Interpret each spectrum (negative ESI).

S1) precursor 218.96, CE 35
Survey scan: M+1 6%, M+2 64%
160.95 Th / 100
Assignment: Ion formula C8H5Cl2O3-; adduct and structure open. A better scan would help confirm this. RT 24.7 min.

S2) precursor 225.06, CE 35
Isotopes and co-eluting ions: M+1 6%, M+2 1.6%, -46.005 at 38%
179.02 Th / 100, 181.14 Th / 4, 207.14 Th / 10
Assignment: Ion formula probably C7H13O8-. A better scan would help confirm this. RT 24.6 min.

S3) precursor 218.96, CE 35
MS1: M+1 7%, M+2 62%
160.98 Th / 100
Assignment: Ion formula probably C8H5Cl2O3-. A better scan would help confirm this. RT 24.6 min.

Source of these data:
Listed for the study as a whole: Jatropha curcas, blank sample
MS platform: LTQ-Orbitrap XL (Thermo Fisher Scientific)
Sample metadata: organism: Jatropha curcas; dev stage: stage 1 (female flower-buds); isolate: KDRI2022_SE15_JC0001; tissue: fruit
Dataset: Comparison of fruit metabolites among developmental stages of Jatropha curcas
Accession: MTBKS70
